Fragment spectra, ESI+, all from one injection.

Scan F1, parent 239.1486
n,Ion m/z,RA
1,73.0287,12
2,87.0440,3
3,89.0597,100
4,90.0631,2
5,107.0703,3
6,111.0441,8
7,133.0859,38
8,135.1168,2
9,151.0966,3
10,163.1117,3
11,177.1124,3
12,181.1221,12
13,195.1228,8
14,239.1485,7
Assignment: Likely pentaethylene glycol, OCCOCCOCCOCCOCCO (C10H22O6, [M+H]+). Likely class: Organooxygen compounds. It comes off at 3.2 min.
Ranked candidates for C10H22O6 [M+H]+: pentaethylene glycol, OCCOCCOCCOCCOCCO, p=0.86; none of these, p=0.14
Peaks: 73.0287 = C3H5O2+; 89.0597 = C4H9O2+; 111.0441 = C6H7O2+; 133.0859 = C6H13O3+; 195.1228 = C8H19O5+ (C2H4O lost); 239.1485 = precursor

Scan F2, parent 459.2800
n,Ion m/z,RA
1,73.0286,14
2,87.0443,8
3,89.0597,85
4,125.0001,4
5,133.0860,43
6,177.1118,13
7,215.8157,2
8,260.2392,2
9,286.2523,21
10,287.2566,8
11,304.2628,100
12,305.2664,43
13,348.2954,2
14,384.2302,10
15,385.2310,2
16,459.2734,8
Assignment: Tentative composition C20H43O11+. It comes off at 3.3 min.

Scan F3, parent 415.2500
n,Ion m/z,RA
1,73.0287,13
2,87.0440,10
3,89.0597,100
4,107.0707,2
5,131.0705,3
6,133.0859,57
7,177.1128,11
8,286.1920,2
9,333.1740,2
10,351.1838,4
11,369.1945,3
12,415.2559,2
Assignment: Tentative composition C22H39O5S+. This ion alone may not settle the call. It comes off at 3.3 min.
Peaks: 73.0287 = C3H5O2+; 87.0440 = C4H7O2+; 415.2559 = precursor

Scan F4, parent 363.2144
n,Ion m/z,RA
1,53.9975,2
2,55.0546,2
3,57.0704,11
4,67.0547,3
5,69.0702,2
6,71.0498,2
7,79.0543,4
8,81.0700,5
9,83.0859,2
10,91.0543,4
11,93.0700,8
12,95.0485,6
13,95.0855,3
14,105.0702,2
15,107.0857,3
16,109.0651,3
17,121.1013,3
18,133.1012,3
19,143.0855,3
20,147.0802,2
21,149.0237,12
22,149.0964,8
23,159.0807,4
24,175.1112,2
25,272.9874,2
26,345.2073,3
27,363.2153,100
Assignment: Tentative composition C19H32NaO5+. This ion alone may not settle the call. It comes off at 3.3 min.
Peaks: 55.0546 = C4H7+; 57.0704 = C4H9+; 67.0547 = C5H7+; 69.0702 = C5H9+; 71.0498 = C4H7O+; 79.0543 = C6H7+; 81.0700 = C6H9+; 83.0859 = C6H11+; 91.0543 = C7H7+; 93.0700 = C7H9+; 95.0485 = C6H7O+; 95.0855 = C7H11+; 105.0702 = C8H9+; 107.0857 = C8H11+; 109.0651 = C7H9O+; 121.1013 = C9H13+; 133.1012 = C10H13+; 143.0855 = C11H11+; 147.0802 = C10H11O+; 149.0237 = C8H5O3+; 149.0964 = C10H13O+; 159.0807 = C11H11O+; 175.1112 = C12H15O+; 363.2153 = precursor

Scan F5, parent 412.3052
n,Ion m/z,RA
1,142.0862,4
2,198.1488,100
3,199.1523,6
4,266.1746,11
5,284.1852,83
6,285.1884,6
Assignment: Likely formula C23H41NO5 ([M+H]+, ion C23H42NO5+). It comes off at 3.3 min.
Peaks: 142.0862 = C7H12NO2+; 198.1488 = C11H20NO2+; 266.1746 = C15H24NO3+; 284.1852 = C15H26NO4+

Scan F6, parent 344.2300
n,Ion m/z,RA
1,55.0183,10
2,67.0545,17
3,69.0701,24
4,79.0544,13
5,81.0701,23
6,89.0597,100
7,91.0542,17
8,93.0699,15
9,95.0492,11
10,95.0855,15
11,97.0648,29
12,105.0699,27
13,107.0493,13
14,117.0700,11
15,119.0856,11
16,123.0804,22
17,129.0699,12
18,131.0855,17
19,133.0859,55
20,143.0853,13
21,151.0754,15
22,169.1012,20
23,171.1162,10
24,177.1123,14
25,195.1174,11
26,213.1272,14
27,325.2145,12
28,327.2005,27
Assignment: Tentative composition C22H31O3+. What was isolated is the M+1 isotope of that ion. It comes off at 3.4 min.

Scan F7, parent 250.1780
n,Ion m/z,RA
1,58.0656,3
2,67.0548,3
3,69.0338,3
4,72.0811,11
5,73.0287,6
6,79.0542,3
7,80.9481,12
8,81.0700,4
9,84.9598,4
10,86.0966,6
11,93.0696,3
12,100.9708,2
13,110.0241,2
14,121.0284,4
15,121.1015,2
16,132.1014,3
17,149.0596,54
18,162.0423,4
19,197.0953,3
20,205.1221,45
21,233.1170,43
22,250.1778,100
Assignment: Small ions: 86.0966 C5H12N+, 81.0700 C6H9+, 73.0287 C3H5O2+, 72.0811 C4H10N+, 69.0338 C4H5O+, 67.0548 C5H7+. It comes off at 3.2 min.

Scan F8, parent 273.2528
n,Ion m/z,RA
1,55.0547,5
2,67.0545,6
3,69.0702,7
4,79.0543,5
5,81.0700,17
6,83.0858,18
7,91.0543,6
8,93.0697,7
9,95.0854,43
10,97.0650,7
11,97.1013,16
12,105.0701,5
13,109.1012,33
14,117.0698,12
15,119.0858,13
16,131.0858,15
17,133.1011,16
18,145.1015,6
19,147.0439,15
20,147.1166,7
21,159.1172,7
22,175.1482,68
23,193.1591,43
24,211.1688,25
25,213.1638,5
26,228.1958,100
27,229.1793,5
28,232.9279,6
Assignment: Ranked ion formulas (unconfirmed): C15H33N2O2+ (score 0.15, explains 72%). Losses from the precursor: C2H7N to 228.1958. Small ions: 97.1013 C7H13+, 83.0858 C6H11+, 69.0702 C5H9+, 67.0545 C5H7+, 55.0547 C4H7+. It comes off at 3.3 min.

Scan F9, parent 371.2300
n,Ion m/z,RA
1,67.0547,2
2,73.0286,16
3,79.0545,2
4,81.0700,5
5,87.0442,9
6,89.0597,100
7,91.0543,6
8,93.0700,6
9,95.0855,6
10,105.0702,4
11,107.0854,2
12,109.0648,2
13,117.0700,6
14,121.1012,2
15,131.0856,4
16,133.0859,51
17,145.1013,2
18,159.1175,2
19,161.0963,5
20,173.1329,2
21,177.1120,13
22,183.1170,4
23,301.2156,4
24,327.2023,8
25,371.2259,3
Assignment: Small ions: 117.0700 C9H9+, 95.0855 C7H11+, 93.0700 C7H9+, 91.0543 C7H7+, 89.0597 C4H9O2+, 87.0442 C4H7O2+, 73.0286 C3H5O2+. Commonly read as 89.0597 (polyethylene glycol unit), though other structures fit. It comes off at 3.2 min.

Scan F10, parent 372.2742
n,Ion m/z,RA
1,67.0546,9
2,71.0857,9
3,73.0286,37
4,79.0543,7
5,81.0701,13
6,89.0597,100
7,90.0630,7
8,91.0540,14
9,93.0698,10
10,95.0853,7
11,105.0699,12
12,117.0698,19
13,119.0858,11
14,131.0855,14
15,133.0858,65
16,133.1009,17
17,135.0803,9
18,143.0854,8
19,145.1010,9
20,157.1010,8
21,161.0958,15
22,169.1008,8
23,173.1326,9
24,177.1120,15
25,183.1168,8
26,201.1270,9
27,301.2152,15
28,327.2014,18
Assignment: Likely formula C20H34O5 ([M+NH4]+, ion C20H38NO5+). It comes off at 3.3 min.
Peaks: 67.0546 = C5H7+; 71.0857 = C5H11+; 73.0286 = C3H5O2+; 79.0543 = C6H7+; 81.0701 = C6H9+; 91.0540 = C7H7+; 93.0698 = C7H9+; 95.0853 = C7H11+; 105.0699 = C8H9+; 117.0698 = C9H9+; 119.0858 = C9H11+; 131.0855 = C10H11+; 133.1009 = C10H13+; 135.0803 = C9H11O+; 143.0854 = C11H11+; 145.1010 = C11H13+; 157.1010 = C12H13+; 161.0958 = C11H13O+; 169.1008 = C13H13+; 173.1326 = C13H17+; 183.1168 = C14H15+; 201.1270 = C14H17O+; 301.2152 = C20H29O2+ (H9NO3 lost)

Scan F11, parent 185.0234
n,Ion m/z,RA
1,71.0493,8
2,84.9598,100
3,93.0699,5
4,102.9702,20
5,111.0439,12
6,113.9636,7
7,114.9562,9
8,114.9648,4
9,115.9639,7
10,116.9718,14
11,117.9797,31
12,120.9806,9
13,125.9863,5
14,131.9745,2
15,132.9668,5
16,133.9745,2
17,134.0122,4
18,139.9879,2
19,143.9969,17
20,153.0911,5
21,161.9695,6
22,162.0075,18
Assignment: Likely inorganic or metal-containing ion. It comes off at 3.2 min.

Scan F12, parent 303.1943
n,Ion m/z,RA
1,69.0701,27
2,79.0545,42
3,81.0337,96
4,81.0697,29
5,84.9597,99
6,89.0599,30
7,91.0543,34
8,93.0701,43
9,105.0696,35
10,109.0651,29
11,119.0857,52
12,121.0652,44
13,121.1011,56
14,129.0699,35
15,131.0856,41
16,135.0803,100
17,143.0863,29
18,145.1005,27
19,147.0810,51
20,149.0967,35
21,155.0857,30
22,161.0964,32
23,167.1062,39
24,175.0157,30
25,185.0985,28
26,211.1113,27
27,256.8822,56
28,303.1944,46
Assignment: Likely Allethrin, C=CCC1=C(C)C(OC(=O)C2C(C=C(C)C)C2(C)C)CC1=O (C19H26O3, [M+H]+). It comes off at 3.2 min.
Ranked candidates for C19H26O3 [M+H]+: Allethrin, C=CCC1=C(C)C(OC(=O)C2C(C=C(C)C)C2(C)C)CC1=O, p=0.78; CC(C)=CCCC(=CCCC(C)=CCc1ccoc1)C(=O)O, p=0.05; none of these, p=0.17
Peaks: 69.0701 = C5H9+; 79.0545 = C6H7+; 81.0337 = C5H5O+; 81.0697 = C6H9+; 91.0543 = C7H7+; 93.0701 = C7H9+; 105.0696 = C8H9+; 109.0651 = C7H9O+; 119.0857 = C9H11+; 121.0652 = C8H9O+; 121.1011 = C9H13+; 129.0699 = C10H9+; 131.0856 = C10H11+; 135.0803 = C9H11O+; 143.0863 = C11H11+; 145.1005 = C11H13+; 147.0810 = C10H11O+; 149.0967 = C10H13O+; 155.0857 = C12H11+; 161.0964 = C11H13O+; 167.1062 = C10H15O2+; 303.1944 = precursor

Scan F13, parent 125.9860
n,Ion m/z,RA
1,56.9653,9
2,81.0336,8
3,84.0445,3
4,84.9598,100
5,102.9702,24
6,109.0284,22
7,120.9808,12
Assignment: Reads as calcium adduct ion (CaC3H4NO2+). It comes off at 3.3 min.

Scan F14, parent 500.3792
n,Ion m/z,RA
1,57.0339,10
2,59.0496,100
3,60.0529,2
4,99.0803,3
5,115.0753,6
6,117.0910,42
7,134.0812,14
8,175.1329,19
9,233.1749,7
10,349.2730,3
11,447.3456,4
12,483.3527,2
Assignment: Likely PPG (8), CC(O)COC(C)COC(C)COC(C)COC(C)COC(C)COC(C)COC(C)CO (C24H50O9, [M+NH4]+). Likely class: Organooxygen compounds. It comes off at 3.3 min.
Ranked candidates for C24H50O9 [M+NH4]+: PPG (8), CC(O)COC(C)COC(C)COC(C)COC(C)COC(C)COC(C)COC(C)CO, p=0.72; CC(O)COC(C)COC(C)COC(C)COCC(C)OCC(C)OCC(C)OCC(C)O, p=0.06; none of these, p=0.22
Peaks: 57.0339 = C3H5O+; 59.0496 = C3H7O+; 115.0753 = C6H11O2+; 117.0910 = C6H13O2+; 175.1329 = C9H19O3+; 233.1749 = C12H25O4+

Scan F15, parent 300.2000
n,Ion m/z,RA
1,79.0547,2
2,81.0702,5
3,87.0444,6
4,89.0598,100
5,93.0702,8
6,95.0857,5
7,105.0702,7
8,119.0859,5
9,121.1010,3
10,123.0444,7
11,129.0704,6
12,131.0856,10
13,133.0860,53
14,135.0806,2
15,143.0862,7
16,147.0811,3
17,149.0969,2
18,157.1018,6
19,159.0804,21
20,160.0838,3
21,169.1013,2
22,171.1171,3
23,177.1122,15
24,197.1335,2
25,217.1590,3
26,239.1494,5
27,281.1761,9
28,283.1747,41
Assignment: Likely Hexaethylene glycol, OCCOCCOCCOCCOCCOCCO (C12H26O7, [M+NH4]+). Likely class: Organooxygen compounds. It comes off at 3.3 min.
Ranked candidates for C12H26O7 [M+NH4]+: Hexaethylene glycol, OCCOCCOCCOCCOCCOCCO, p=0.88; none of these, p=0.12
Peaks: 81.0702 = C6H9+; 87.0444 = C4H7O2+; 89.0598 = C4H9O2+; 93.0702 = C7H9+; 95.0857 = C7H11+; 105.0702 = C8H9+; 119.0859 = C9H11+; 123.0444 = C7H7O2+; 129.0704 = C10H9+; 131.0856 = C10H11+; 133.0860 = C6H13O3+; 143.0862 = C11H11+; 157.1018 = C12H13+; 159.0804 = C11H11O+; 239.1494 = C10H23O6+ (C2H7NO lost); 283.1747 = C12H27O7+ (NH3 lost)

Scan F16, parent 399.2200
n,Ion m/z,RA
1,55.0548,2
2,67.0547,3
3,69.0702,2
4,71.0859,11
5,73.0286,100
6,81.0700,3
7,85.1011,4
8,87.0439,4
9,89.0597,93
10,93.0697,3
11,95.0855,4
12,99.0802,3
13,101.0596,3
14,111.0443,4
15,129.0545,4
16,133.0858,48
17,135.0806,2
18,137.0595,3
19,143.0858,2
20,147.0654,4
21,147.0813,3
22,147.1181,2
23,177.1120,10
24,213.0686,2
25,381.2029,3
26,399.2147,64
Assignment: Ranked ion formulas (unconfirmed): C21H35O5S+ (score 0.59, explains 97%). Assuming C21H35O5S+: main product ions: 147.0654 C6H11O4+, 129.0545 C6H9O3+, 85.1011 C6H13+, 73.0286 C3H5O2+, 71.0859 C5H11+. It comes off at 3.2 min.

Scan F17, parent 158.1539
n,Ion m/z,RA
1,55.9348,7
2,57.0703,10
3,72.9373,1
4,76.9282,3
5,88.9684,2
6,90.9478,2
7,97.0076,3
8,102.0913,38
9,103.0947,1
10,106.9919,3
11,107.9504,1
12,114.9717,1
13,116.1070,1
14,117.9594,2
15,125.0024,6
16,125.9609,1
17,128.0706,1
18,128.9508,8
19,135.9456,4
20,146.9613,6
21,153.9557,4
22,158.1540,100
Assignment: Likely formula C9H19NO ([M+H]+, ion C9H20NO+). It comes off at 3.3 min.
Ranked candidates for C9H19NO [M+H]+: 3-methyl-N-(2-methylpropyl)butanamide, CC(C)CNC(=O)CC(C)C, p=0.06; N-(2-methylpropyl)pentanamide, CCCCC(=O)NCC(C)C, p=0.06; N,N-dibutylformamide, CCCCN(C=O)CCCC, p=0.05; none of these, p=0.83
Peaks: 57.0703 = C4H9+; 102.0913 = C5H12NO+ (C4H8 lost); 158.1540 = precursor

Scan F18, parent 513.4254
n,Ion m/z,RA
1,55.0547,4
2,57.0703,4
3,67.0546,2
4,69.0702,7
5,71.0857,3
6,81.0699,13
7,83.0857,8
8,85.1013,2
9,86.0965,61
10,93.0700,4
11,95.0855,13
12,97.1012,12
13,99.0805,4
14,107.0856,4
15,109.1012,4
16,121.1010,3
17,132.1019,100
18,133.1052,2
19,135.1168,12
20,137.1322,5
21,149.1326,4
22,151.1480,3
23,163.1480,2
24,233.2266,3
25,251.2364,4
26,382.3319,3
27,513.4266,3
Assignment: Likely formula C29H56N2O5 ([M+H]+, ion C29H57N2O5+). Likely class: Carboxylic acids and derivatives. It comes off at 3.2 min.
Peaks: 55.0547 = C4H7+; 69.0702 = C5H9+; 81.0699 = C6H9+; 83.0857 = C6H11+; 86.0965 = C5H12N+; 95.0855 = C7H11+; 97.1012 = C7H13+; 107.0856 = C8H11+; 109.1012 = C8H13+; 132.1019 = C6H14NO2+; 135.1168 = C10H15+; 137.1322 = C10H17+; 513.4266 = precursor

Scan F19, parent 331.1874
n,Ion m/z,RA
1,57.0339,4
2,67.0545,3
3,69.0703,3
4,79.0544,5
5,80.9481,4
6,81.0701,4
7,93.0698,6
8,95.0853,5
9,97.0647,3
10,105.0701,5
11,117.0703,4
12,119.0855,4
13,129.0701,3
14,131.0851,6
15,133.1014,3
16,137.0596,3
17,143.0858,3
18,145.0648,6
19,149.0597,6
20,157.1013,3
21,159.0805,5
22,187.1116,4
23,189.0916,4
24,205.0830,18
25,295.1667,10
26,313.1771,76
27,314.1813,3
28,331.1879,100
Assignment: Likely formula C18H28O4 ([M+Na]+, ion C18H28NaO4+). It comes off at 3.2 min.
Peaks: 57.0339 = C3H5O+; 67.0545 = C5H7+; 79.0544 = C6H7+; 81.0701 = C6H9+; 93.0698 = C7H9+; 95.0853 = C7H11+; 97.0647 = C6H9O+; 105.0701 = C8H9+; 117.0703 = C9H9+; 119.0855 = C9H11+; 131.0851 = C10H11+; 145.0648 = C10H9O+; 149.0597 = C9H9O2+; 157.1013 = C12H13+; 159.0805 = C11H11O+; 187.1116 = C13H15O+; 189.0916 = C12H13O2+; 205.0830 = C10H14NaO3+; 313.1771 = C18H26NaO3+ (H2O lost); 331.1879 = precursor

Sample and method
Source given for the study: environmental samples
Acquired on: Q Exactive
Preparation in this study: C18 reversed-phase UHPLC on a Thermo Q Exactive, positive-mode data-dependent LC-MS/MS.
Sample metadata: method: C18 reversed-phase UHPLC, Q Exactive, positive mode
Project: EMP 500 Metabolomics
